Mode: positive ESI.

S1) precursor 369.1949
Big peaks [> 50 %] at m/z 229.075 [C8H13N4O2S+] 369.194 [precursor].
Mid-size peaks [15–50 %] at m/z 207.066 247.086 [C8H15N4O3S+] 269.106 [C11H17N4O2S+] 333.174 [C17H25N4OS+ (loss of 2 H2O)] 351.185 [C17H27N4O2S+ (loss of H2O)].
Small peaks [≤ 15 %] at m/z 71.086 [C5H11+] 81.070 [C6H9+] 106.075 107.085 [C8H11+] 109.102 [C8H13+] 260.870 287.116 [C11H19N4O3S+ (loss of C6H10)].
Annotation?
Tentative composition C17H29N4O3S+. This scan alone may not settle the call. Confidence 0.68. Retention time: 4.4 min.

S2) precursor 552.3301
Big peaks [> 50 %] at m/z 104.107 [C5H14NO+] 184.074 [C5H15NO4P+].
Mid-size peaks [15–50 %] at m/z 86.097 [C5H12N+].
Small peaks [≤ 15 %] at m/z 105.110 117.973 125.000 [C2H6O4P+] 218.762 294.183 [C13H29NO4P+].
Annotation?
Tentatively the lipid LPC 18:2;O2 (C26H50NO9P, [M+H]+). Confidence 0.91. Retention time: 4.5 min.

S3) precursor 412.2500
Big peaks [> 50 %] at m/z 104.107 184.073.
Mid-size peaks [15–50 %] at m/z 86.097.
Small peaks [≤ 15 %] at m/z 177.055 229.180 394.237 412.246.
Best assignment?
Tentative formulas, best first: C25H34NO4+ (84% of fragment height). If right, neutral C25H33NO4, [M+H]+. Under C25H34NO4+: assigned ions: 394.237 C25H32NO3+, 229.180 C13H25O3+, 177.055 C10H9O3+, 104.107 C5H14NO+, 86.097 C5H12N+. Retention time: 4.3 min.

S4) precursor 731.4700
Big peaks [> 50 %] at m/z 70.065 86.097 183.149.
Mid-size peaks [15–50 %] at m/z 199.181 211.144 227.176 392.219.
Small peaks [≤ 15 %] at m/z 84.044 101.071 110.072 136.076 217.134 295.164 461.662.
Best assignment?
Fragments with one fitting formula: 86.097 C5H12N+, 84.044 C4H6NO+, 70.065 C4H8N+. Commonly read as 86.097 (leucine or isoleucine immonium), 70.065 (proline immonium), though other structures fit. Retention time: 3.9 min.

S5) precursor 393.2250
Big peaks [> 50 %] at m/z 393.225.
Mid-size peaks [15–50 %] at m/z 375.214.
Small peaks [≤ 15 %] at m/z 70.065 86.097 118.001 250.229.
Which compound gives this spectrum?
Precursor loses H2O to 375.214. Fragments with one fitting formula: 86.097 C5H12N+, 70.065 C4H8N+. Commonly read as 70.065 (proline immonium), though other structures fit. Retention time: 3.9 min.

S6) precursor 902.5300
Big peaks [> 50 %] at m/z 70.065 [C4H8N+].
Mid-size peaks [15–50 %] at m/z 84.045 [C4H6NO+] 86.097 [C5H12N+] 115.087 [C5H11N2O+] 463.184.
Small peaks [≤ 15 %] at m/z 71.042 72.081 [C4H10N+] 101.071 [C4H9N2O+] 111.929 226.119 [C10H16N3O3+] 228.117 278.716 324.946 596.049.
Best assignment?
C42H73N9NaO11+; most likely C42H73N9O11 as [M+Na]+. No structure assigned. Class: Polypeptides. This ion alone may not settle the call. Confidence 0.83. Retention time: 4.0 min.

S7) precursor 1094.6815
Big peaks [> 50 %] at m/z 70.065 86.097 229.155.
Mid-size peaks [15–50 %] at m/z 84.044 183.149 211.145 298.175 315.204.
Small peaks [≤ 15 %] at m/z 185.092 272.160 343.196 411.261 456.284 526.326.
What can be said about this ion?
Fragments with one fitting formula: 86.097 C5H12N+, 84.044 C4H6NO+, 70.065 C4H8N+. Commonly read as 86.097 (leucine or isoleucine immonium), 84.044 (glutamate or glutamine fragment), 70.065 (proline immonium), though other structures fit. Retention time: 4.0 min.

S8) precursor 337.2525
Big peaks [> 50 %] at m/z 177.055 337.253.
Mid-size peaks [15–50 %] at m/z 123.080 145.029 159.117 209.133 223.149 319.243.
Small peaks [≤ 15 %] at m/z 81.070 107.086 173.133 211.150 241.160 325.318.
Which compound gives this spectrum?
Likely calcium adduct ion: CaC18H37N2O+. Confidence 0.50. Retention time: 4.5 min.

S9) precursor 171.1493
Big peaks [> 50 %] at m/z 72.045 [C3H6NO+ (loss of C6H13N)] 89.071 [C3H9N2O+ (loss of C6H10)] 171.149 [precursor].
Mid-size peaks [15–50 %] at m/z 83.086 [C6H11+ (loss of C3H8N2O)] 148.977.
Small peaks [≤ 15 %] at m/z 55.055 [C4H7+] 125.961 130.967.
Identity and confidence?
C9H19N2O+; most likely C9H18N2O as [M+H]+. No structure assigned. Confidence 0.90. Retention time: 4.0 min.
Structure candidates for C9H18N2O [M+H]+, most likely first: 3-Cyclohexyl-1,1-dimethylurea, CN(C)C(=O)NC1CCCCC1 (0.28); not listed (0.72)

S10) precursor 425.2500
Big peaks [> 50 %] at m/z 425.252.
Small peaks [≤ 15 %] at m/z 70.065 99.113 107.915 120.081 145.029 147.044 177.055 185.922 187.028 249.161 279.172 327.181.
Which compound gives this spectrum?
Fragments with one fitting formula: 120.081 C8H10N+, 70.065 C4H8N+. Commonly read as 120.081 (phenylalanine immonium), 70.065 (proline immonium), though other structures fit. Retention time: 3.8 min.

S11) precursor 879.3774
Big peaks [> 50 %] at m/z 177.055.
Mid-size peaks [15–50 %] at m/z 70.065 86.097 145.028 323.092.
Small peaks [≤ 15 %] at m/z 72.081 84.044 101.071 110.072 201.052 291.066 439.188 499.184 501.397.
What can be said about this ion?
Fragments with one fitting formula: 101.071 C4H9N2O+, 86.097 C5H12N+, 84.044 C4H6NO+, 72.081 C4H10N+, 70.065 C4H8N+. Commonly read as 86.097 (leucine or isoleucine immonium), 70.065 (proline immonium), though other structures fit. Retention time: 4.1 min.

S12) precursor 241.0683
Big peaks [> 50 %] at m/z 181.047 [C7H10NaO4+ (loss of C2H4O2)] 241.068 [precursor].
Mid-size peaks [15–50 %] at m/z 159.066 [C7H11O4+ (loss of C2H3NaO2)].
Small peaks [≤ 15 %] at m/z 54.354 71.371 91.576 96.825.
Annotation?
Tentatively triacetin, CC(=O)OCC(COC(C)=O)OC(C)=O (C9H14O6, [M+Na]+). Class: Glycerolipids. Confidence 0.69. Retention time: 4.2 min.
Structure candidates for C9H14O6 [M+Na]+, most likely first: triacetin, CC(=O)OCC(COC(C)=O)OC(C)=O (0.69); not listed (0.31)

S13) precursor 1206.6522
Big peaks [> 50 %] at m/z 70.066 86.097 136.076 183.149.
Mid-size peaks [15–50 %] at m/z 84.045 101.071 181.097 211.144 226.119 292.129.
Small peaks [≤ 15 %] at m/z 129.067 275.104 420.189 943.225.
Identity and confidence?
Fragments with one fitting formula: 136.076 C8H10NO+, 101.071 C4H9N2O+, 86.097 C5H12N+, 84.045 C4H6NO+, 70.066 C4H8N+. Commonly read as 136.076 (tyrosine immonium), 86.097 (leucine or isoleucine immonium), 84.045 (glutamate or glutamine fragment), though other structures fit. Retention time: 3.8 min.

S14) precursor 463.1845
Big peaks [> 50 %] at m/z 463.184 [precursor].
Small peaks [≤ 15 %] at m/z 59.084 60.045 [C2H6NO+] 60.068 70.065 [C4H8N+] 86.097 [C5H12N+] 126.022 157.098 208.840 227.144 [C16H19O+] 337.252.
What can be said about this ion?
[M+Na]+ of C24H28N2O6, probably Diferuloyl putrescine, COc1cc(C=CC(=O)NCCCCNC(=O)C=Cc2ccc(O)c(OC)c2)ccc1O. Class: Cinnamic acids and derivatives. This ion alone may not settle the call. Confidence 0.87. Retention time: 4.5 min.

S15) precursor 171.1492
Big peaks [> 50 %] at m/z 72.045 [C3H6NO+ (loss of C6H13N)] 89.071 [C3H9N2O+ (loss of C6H10)] 171.149 [precursor].
Mid-size peaks [15–50 %] at m/z 83.086 [C6H11+ (loss of C3H8N2O)] 148.977.
Small peaks [≤ 15 %] at m/z 55.055 [C4H7+] 92.050 [C6H6N+ (loss of C3H13NO)] 125.961 130.966.
Which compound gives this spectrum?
Tentatively 3-Cyclohexyl-1,1-dimethylurea, CN(C)C(=O)NC1CCCCC1 (C9H18N2O, [M+H]+). Confidence 0.58. Retention time: 4.5 min.
Structure candidates for C9H18N2O [M+H]+, most likely first: 3-Cyclohexyl-1,1-dimethylurea, CN(C)C(=O)NC1CCCCC1 (0.58); not listed (0.42)

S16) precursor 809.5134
Big peaks [> 50 %] at m/z 70.065 [C4H8N+].
Mid-size peaks [15–50 %] at m/z 86.097 [C5H12N+] 183.149 [C10H19N2O+] 211.145 [C11H19N2O2+] 229.155 [C11H21N2O3+] 298.177.
Small peaks [≤ 15 %] at m/z 84.045 [C4H6NO+] 110.072 [C5H8N3+] 143.118 [C7H15N2O+] 185.093 226.118 [C10H16N3O3+] 316.189 [C15H22N7O+] 663.297 733.509.
What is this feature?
Tentatively CCC(C)C(NC(=O)C(N)CO)C(=O)NC(C(=O)N1CCCC1C(=O)NCC(=O)NC(CC(C)C)C(=O)N1CCCC1C(=O)NC(CC(C)C)C(=O)O)C(C)CC or a related isomer (C39H68N8O10, [M+H]+). Confidence 0.51. Retention time: 3.9 min.

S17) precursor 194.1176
Big peaks [> 50 %] at m/z 135.044 [C8H7O2+ (loss of C3H9N)] 194.118 [precursor].
Mid-size peaks [15–50 %] at m/z 58.066 [C3H8N+].
Annotation?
Tentatively (4-carboxyphenyl)methyl-trimethylazanium, C[N+](C)(C)Cc1ccc(C(=O)O)cc1 (C11H16NO2, [M]+). Confidence 0.58. Retention time: 4.0 min.
Structure candidates for C11H16NO2 [M]+, most likely first: (4-carboxyphenyl)methyl-trimethylazanium, C[N+](C)(C)Cc1ccc(C(=O)O)cc1 (0.58); (3-carboxyphenyl)methyl-trimethylazanium, C[N+](C)(C)Cc1cccc(C(=O)O)c1 (0.06); not listed (0.36)

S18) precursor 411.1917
Big peaks [> 50 %] at m/z 177.055 [C10H9O3+ feruloyl acylium].
Mid-size peaks [15–50 %] at m/z 145.028 [C9H5O2+] 147.044 [C9H7O2+ coumaroyl acylium] 235.144 [C13H19N2O2+ from *NCCCCNC(=O)C=Cc1ccc(O)cc1] 265.155 [C14H21N2O3+].
Small peaks [≤ 15 %] at m/z 72.081 89.108 [C4H13N2+] 218.118 [C13H16NO2+ from *CCCCNC(=O)C=Cc1ccc(O)cc1].
Which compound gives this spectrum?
[M+H]+ of C23H26N2O5, probably COc1cc(C=CC(=O)NCCCCNC(=O)C=Cc2ccc(O)cc2)ccc1O. Class: Cinnamic acids and derivatives. Confidence 0.72. Retention time: 3.9 min.
Structure candidates for C23H26N2O5 [M+H]+, most likely first: COc1cc(C=CC(=O)NCCCCNC(=O)C=Cc2ccc(O)cc2)ccc1O (0.72); Coumaroyl feruloylputrescine, COc1cc(C=CC(=O)N(CCCCN)C(=O)C=Cc2ccc(O)cc2)ccc1O (0.04); not listed (0.24)

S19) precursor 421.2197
Big peaks [> 50 %] at m/z 421.220 [precursor].
Mid-size peaks [15–50 %] at m/z 297.131 [C13H22NaO6+] 335.184 [C17H28NaO5+ (loss of C4H6O2)].
Small peaks [≤ 15 %] at m/z 74.064 110.874 125.936 188.225 196.121 308.671.
What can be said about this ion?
Tentative composition C21H34NaO7+. Confidence 0.50. Retention time: 4.5 min.

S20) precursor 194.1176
Big peaks [> 50 %] at m/z 135.044 [C8H7O2+ (loss of C3H9N)] 194.118 [precursor].
Mid-size peaks [15–50 %] at m/z 58.066 [C3H8N+].
Small peaks [≤ 15 %] at m/z 107.049 [C7H7O+ (loss of C4H9NO)].
Which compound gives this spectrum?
Tentatively (4-carboxyphenyl)methyl-trimethylazanium, C[N+](C)(C)Cc1ccc(C(=O)O)cc1 (C11H16NO2, [M]+). Confidence 0.58. Retention time: 4.5 min.
Structure candidates for C11H16NO2 [M]+, most likely first: (4-carboxyphenyl)methyl-trimethylazanium, C[N+](C)(C)Cc1ccc(C(=O)O)cc1 (0.58); (3-carboxyphenyl)methyl-trimethylazanium, C[N+](C)(C)Cc1cccc(C(=O)O)c1 (0.06); not listed (0.36)

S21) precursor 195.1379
Big peaks [> 50 %] at m/z 135.044.
Mid-size peaks [15–50 %] at m/z 58.066 67.055 [C5H7+] 81.070 [C6H9+] 93.070 [C7H9+] 95.086 [C7H11+] 135.117 [C10H15+ (loss of C2H4O2)] 136.047 149.133 [C11H17+ (loss of CH2O2)] 195.139 [precursor].
Small peaks [≤ 15 %] at m/z 79.055 [C6H7+] 107.086 [C8H11+ (loss of C4H8O2)] 133.101 [C10H13+ (loss of C2H6O2)] 159.117 [C12H15+ (loss of 2 H2O)].
Annotation?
Ion formula C12H19O2+; adduct and structure open. Confidence 1.00. Retention time: 4.3 min.

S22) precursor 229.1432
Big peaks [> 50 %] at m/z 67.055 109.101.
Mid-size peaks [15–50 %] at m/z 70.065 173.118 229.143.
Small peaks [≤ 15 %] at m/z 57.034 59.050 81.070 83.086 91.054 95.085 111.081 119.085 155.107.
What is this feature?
Fragments with one fitting formula: 173.118 C9H17O3+, 155.107 C9H15O2+, 109.101 C8H13+, 95.085 C7H11+, 83.086 C6H11+, 81.070 C6H9+, 70.065 C4H8N+, 67.055 C5H7+, 57.034 C3H5O+. Commonly read as 70.065 (proline immonium), though other structures fit. Retention time: 4.1 min.

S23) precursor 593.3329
Big peaks [> 50 %] at m/z 344.173 [C19H24N2O4+•].
Mid-size peaks [15–50 %] at m/z 70.065 [C4H8N+] 86.097 [C5H12N+] 343.167 [C19H23N2O4+] 593.336 [precursor].
Small peaks [≤ 15 %] at m/z 120.081 [C8H10N+] 217.135 285.159 [C17H21N2O2+] 345.176 463.179 468.247 469.258.
Identity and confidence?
C33H45N4O6+; most likely C33H44N4O6 as [M+H]+. No structure assigned. Class: Tetrapyrroles and derivatives. Confidence 0.73. Retention time: 3.8 min.
Structure candidates for C33H44N4O6 [M+H]+, most likely first: CCC1=C(C)C(Cc2[nH]c(C=C3N=C(CC4NC(=O)C(C)C4CC)C(C)=C3CCC(=O)O)c(CCC(=O)O)c2C)NC1=O (in silico) (0.16); not listed (0.84)

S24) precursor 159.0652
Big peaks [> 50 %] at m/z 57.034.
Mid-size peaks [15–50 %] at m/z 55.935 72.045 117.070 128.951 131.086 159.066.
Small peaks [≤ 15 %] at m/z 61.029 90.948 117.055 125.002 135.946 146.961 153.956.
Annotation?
Tentative composition C7H11O4+. Retention time: 4.1 min.

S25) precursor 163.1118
Big peaks [> 50 %] at m/z 121.065 [C8H9O+ (loss of C3H6)] 163.112 [precursor].
Mid-size peaks [15–50 %] at m/z 113.964 139.982.
Small peaks [≤ 15 %] at m/z 72.938 93.070 [C7H9+ (loss of C4H6O)] 105.034 [C7H5O+ (loss of C4H10)] 107.086 [C8H11+ (loss of C3H4O)] 116.966 131.975 134.060 135.080 [C9H11O+ (loss of C2H4)] 140.030 144.045.
What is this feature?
C11H15O+; most likely C11H14O as [M+H]+. No structure assigned. Confidence 0.86. Retention time: 4.3 min.
Structure candidates for C11H14O [M+H]+, most likely first: 4'-Isopropylacetophenone, CC(=O)c1ccc(C(C)C)cc1 (0.44); not listed (0.56)

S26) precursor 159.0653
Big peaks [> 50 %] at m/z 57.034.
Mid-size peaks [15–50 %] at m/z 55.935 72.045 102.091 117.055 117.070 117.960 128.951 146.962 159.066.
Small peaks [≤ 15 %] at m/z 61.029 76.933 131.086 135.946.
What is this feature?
C7H11O4+; most likely C7H10O4 as [M+H]+. No structure assigned. Retention time: 4.6 min.

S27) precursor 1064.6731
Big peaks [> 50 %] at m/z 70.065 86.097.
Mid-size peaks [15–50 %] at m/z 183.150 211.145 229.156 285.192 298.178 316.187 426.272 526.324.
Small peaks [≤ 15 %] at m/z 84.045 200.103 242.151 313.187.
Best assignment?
Fragments with one fitting formula: 86.097 C5H12N+, 84.045 C4H6NO+, 70.065 C4H8N+. Commonly read as 86.097 (leucine or isoleucine immonium), 70.065 (proline immonium), though other structures fit. Retention time: 4.0 min.

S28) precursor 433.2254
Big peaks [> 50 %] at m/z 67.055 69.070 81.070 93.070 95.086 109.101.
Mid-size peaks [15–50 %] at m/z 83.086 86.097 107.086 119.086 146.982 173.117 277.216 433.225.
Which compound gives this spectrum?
Fragments with one fitting formula: 119.086 C9H11+, 109.101 C8H13+, 107.086 C8H11+, 95.086 C7H11+, 93.070 C7H9+, 86.097 C5H12N+, 83.086 C6H11+, 81.070 C6H9+, 69.070 C5H9+, 67.055 C5H7+. Commonly read as 86.097 (leucine or isoleucine immonium), though other structures fit. Tentative formulas, best first: C24H34ClN2O3+ (88% of fragment height). Retention time: 4.2 min.

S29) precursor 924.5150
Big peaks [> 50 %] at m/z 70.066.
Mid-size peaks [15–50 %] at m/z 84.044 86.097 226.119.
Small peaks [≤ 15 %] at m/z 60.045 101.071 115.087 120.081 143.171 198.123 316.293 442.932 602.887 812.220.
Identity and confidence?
Fragments with one fitting formula: 115.087 C5H11N2O+, 101.071 C4H9N2O+, 86.097 C5H12N+, 84.044 C4H6NO+, 70.066 C4H8N+. Commonly read as 86.097 (leucine or isoleucine immonium), 84.044 (glutamate or glutamine fragment), 70.066 (proline immonium), though other structures fit. Retention time: 4.0 min.

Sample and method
Sample origin: Mus musculus
MS platform: Q Exactive
Material: stomach
Method: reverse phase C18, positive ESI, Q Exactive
Extract: methanol-water (1:1)
Data set: ABX 3D Mouse Plates 1-16
